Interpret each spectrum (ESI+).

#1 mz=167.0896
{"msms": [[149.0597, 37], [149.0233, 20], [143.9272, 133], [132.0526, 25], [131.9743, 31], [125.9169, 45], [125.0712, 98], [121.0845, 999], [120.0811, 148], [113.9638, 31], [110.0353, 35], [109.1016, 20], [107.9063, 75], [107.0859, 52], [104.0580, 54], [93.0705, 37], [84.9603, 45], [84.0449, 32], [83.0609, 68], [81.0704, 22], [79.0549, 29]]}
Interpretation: Ion formula probably C9H12NO2+. What was isolated is the M+1 isotope of that ion. Retention time: 3.9 min.

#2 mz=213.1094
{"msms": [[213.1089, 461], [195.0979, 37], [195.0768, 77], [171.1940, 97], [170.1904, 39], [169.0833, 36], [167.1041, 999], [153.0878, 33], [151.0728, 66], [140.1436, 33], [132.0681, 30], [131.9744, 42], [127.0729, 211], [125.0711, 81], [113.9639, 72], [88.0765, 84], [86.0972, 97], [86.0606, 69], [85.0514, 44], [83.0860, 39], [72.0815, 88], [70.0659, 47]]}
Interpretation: Ion formula probably C7H13N6O2+. Likely class: Carboxylic acids and derivatives. Retention time: 3.9 min.
Assigned peaks: 213.1089 precursor; 167.1041 C6H11N6+; 88.0765 C4H10NO+; 86.0606 C4H8NO+; 72.0815 C4H10N+; 70.0659 C4H8N+

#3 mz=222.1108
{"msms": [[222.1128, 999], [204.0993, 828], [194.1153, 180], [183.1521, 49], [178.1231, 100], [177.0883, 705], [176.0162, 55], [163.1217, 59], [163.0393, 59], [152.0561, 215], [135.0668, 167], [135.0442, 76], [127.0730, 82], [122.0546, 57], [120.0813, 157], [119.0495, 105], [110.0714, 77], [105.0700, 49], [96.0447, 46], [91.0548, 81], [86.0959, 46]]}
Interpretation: Precursor loses CO to 194.1153. Small ions: 135.0668 C6H7N4+, 105.0700 C8H9+, 96.0447 C5H6NO+. Retention time: 4.1 min.

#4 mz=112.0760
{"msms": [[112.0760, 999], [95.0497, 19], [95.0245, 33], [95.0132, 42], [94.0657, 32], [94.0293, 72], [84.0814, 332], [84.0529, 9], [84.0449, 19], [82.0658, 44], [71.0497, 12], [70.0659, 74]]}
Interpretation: Likely formula C6H9NO ([M+H]+, ion C6H10NO+). Retention time: 4.4 min.
Assigned peaks: 112.0760 precursor; 95.0497 C6H7O+; 94.0657 C6H8N+; 84.0814 C5H10N+; 84.0449 C4H6NO+; 82.0658 C5H8N+; 70.0659 C4H8N+

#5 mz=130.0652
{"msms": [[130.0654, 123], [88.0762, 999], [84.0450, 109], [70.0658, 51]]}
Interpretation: Ion formula probably C9H8N+. This ion alone may not settle the call. Much of the strong signal is not assigned to this ion. Retention time: 4.4 min.

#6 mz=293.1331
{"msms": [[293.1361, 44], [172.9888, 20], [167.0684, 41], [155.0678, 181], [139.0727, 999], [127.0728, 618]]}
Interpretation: Unassigned. Retention time: 4.5 min.

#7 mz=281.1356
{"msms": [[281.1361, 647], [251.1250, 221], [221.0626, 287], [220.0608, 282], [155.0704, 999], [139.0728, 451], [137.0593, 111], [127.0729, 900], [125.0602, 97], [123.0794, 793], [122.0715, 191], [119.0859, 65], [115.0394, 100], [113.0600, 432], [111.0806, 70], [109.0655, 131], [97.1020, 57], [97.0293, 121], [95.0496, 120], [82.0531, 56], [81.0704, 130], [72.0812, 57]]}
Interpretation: Precursor loses CH2O to 251.1250. Small ions: 155.0704 C8H11O3+, 125.0602 C7H9O2+, 122.0715 C6H8N3+, 119.0859 C9H11+, 115.0394 C5H7O3+, 113.0600 C6H9O2+, 111.0806 C7H11O+, 109.0655 C7H9O+, 97.1020 C7H13+, 95.0496 C6H7O+, 81.0704 C6H9+, 72.0812 C4H10N+. Ranked ion formulas (unconfirmed): C11H17N6O3+ 0.25. Retention time: 5.2 min.

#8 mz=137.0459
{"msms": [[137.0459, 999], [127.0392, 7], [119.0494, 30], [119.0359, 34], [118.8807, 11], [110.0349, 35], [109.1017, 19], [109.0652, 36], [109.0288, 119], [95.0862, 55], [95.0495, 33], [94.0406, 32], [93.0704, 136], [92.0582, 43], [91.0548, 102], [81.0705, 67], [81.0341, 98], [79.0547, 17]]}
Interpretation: Likely formula C5H4N4O ([M+H]+, ion C5H5N4O+). Retention time: 5.5 min.

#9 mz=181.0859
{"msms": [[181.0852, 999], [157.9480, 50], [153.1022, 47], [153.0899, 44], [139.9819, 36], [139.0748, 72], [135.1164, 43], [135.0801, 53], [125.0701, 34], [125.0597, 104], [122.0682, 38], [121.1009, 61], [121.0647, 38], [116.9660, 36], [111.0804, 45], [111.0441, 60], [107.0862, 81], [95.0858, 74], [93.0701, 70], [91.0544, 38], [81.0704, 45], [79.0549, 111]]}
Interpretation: Precursor loses C2H2O to 139.0748, CH2O2 to 135.0801, C2H2O3 to 107.0862, C3H2O3 to 95.0858. Small ions: 125.0597 C7H9O2+, 121.0647 C8H9O+, 111.0804 C7H11O+, 111.0441 C6H7O2+, 107.0862 C8H11+, 95.0858 C7H11+, 93.0701 C7H9+, 91.0544 C7H7+, 81.0704 C6H9+, 79.0549 C6H7+. Often a marker: 91.0544 (benzyl or tropylium); isomers are possible. Retention time: 5.6 min.

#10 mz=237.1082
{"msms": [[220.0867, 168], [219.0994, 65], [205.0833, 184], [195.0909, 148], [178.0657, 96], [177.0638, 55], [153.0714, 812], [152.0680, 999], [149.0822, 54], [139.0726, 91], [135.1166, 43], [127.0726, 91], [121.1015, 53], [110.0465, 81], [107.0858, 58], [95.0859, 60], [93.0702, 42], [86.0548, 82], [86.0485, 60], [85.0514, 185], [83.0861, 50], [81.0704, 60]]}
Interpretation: Precursor loses CH4O to 205.0833. Small ions: 149.0822 C7H9N4+, 121.1015 C9H13+, 107.0858 C8H11+, 95.0859 C7H11+. Retention time: 5.7 min.

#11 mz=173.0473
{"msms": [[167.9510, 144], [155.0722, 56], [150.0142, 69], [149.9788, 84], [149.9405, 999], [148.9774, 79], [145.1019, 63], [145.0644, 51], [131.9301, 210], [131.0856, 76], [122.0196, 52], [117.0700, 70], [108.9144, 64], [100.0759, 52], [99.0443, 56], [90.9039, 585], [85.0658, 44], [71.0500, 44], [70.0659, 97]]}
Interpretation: Unknown. Retention time: 5.8 min.

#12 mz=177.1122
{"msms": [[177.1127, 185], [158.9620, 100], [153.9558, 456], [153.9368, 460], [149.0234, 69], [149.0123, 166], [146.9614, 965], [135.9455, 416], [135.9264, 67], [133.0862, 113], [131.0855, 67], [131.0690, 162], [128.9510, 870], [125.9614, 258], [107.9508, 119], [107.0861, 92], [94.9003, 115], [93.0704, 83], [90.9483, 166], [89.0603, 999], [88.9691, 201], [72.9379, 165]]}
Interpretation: Composition C8H17O4+; not identified further. Much of the strong signal is not assigned to this ion. Retention time: 6.0 min.

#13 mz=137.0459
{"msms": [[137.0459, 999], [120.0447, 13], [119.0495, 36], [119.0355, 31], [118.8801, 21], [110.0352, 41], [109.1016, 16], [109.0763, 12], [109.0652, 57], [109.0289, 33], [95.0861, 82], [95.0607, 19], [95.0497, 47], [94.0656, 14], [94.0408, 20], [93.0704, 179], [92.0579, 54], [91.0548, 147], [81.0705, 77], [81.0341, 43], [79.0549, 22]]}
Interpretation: Likely formula C5H4N4O ([M+H]+, ion C5H5N4O+). Retention time: 6.1 min.

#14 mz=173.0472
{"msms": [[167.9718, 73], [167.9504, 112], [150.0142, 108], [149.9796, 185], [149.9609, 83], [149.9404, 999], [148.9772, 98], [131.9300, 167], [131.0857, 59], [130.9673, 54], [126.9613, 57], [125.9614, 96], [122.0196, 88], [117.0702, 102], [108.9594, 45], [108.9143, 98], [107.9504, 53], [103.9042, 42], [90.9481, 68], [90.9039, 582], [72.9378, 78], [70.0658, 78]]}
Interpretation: Small ions: 70.0658 C4H8N+. Retention time: 6.2 min.

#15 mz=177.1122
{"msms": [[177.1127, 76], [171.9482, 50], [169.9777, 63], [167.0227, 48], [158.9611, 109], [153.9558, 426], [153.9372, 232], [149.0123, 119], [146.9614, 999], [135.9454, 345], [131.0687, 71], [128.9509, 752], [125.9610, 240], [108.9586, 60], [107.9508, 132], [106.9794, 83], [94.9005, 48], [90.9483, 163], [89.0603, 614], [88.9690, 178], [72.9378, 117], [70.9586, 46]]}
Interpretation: Likely inorganic or metal-containing ion. Retention time: 6.4 min.

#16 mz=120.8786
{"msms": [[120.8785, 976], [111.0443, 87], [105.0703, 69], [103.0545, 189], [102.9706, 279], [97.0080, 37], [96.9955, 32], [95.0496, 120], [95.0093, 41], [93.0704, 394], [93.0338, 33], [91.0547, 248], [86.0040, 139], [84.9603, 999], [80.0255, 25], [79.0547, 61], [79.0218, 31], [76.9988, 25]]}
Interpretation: Unknown. Retention time: 6.8 min.

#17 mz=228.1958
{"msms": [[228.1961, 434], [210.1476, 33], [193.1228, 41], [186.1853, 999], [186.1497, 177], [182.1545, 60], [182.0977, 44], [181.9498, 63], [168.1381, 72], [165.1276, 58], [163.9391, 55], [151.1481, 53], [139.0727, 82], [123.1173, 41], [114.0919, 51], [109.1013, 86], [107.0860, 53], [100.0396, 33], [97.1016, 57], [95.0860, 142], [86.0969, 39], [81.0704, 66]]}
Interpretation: Likely formula C13H25NO2 ([M+H]+, ion C13H26NO2+). Retention time: 7.0 min.
Possible structures for C13H25NO2 [M+H]+ (probability): 14% N-(9-methyl-8-oxodecyl)acetamide, CC(=O)NCCCCCCCC(=O)C(C)C; 13% N-(10-oxoundecyl)acetamide, CC(=O)CCCCCCCCCNC(C)=O; 12% CCCC(O)CC1CCCC(CC(C)=O)N1; 4% N-(8-oxoundecyl)acetamide, CCCC(=O)CCCCCCCNC(C)=O; 57% not listed
Assigned peaks: 228.1961 precursor; 186.1853 C11H24NO+; 186.1497 C10H20NO2+; 182.1545 C11H20NO+; 168.1381 C10H18NO+; 165.1276 C11H17O+; 151.1481 C11H19+; 123.1173 C9H15+; 114.0919 C6H12NO+; 109.1013 C8H13+; 107.0860 C8H11+; 97.1016 C7H13+; 95.0860 C7H11+; 81.0704 C6H9+

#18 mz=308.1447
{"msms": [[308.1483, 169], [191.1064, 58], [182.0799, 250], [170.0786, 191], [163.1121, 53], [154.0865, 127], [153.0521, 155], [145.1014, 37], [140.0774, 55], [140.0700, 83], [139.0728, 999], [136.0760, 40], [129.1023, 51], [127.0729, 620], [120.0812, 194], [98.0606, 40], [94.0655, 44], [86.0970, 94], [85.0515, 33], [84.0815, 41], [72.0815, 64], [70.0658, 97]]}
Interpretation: Small ions: 163.1121 C11H15O+, 154.0865 C8H12NO2+, 129.1023 C6H13N2O+, 120.0812 C8H10N+, 86.0970 C5H12N+, 72.0815 C4H10N+, 70.0658 C4H8N+. Often a marker: 120.0812 (phenylalanine immonium); isomers are possible. Retention time: 7.3 min.

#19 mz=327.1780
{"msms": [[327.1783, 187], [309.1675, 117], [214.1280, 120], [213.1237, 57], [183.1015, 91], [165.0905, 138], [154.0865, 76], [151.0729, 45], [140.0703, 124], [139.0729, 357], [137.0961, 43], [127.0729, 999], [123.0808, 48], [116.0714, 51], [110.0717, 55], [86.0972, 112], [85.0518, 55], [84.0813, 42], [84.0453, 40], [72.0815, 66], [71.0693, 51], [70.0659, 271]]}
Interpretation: Precursor loses H2O to 309.1675. Small ions: 154.0865 C8H12NO2+, 116.0714 C5H10NO2+, 110.0717 C5H8N3+, 86.0972 C5H12N+. Ranked ion formulas (unconfirmed): C13H23N6O4+ 0.46. Retention time: 7.3 min.

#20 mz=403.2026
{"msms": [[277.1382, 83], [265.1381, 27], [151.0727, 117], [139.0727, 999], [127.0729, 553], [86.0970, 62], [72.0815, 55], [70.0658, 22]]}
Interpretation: Small ions: 86.0970 C5H12N+, 72.0815 C4H10N+. Retention time: 7.4 min.

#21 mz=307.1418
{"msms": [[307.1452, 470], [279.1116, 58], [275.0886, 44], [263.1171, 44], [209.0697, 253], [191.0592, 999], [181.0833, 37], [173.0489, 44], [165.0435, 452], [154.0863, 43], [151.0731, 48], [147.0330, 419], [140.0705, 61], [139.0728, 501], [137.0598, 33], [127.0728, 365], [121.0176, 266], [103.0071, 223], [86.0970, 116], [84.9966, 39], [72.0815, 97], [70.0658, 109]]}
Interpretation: Small ions: 140.0705 C7H10NO2+, 86.0970 C5H12N+, 72.0815 C4H10N+, 70.0658 C4H8N+. Retention time: 7.5 min.

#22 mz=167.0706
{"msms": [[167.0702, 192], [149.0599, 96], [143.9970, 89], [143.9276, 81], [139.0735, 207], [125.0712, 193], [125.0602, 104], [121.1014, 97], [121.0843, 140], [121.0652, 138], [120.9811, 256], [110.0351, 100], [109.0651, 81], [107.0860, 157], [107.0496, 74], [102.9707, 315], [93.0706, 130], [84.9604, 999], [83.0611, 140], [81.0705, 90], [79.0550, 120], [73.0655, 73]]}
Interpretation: Ion formula probably C9H11O3+. Much of the strong signal is not assigned to this ion. Retention time: 7.5 min.

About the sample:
Study organism: Streptomyces
MS platform: Q Exactive
Study design: Streptomyces species, including clavulanic acid producers, were grown on solid media and extracted with methanol (M) or PBS. Extracts were compared by untargeted LC-MS/MS to link metabolites to biosynthetic gene clusters. Runs include overexpression and knockout strains versus wild type, several media, environmental samples, media controls and blanks.
Sample: extract: methanol
Project: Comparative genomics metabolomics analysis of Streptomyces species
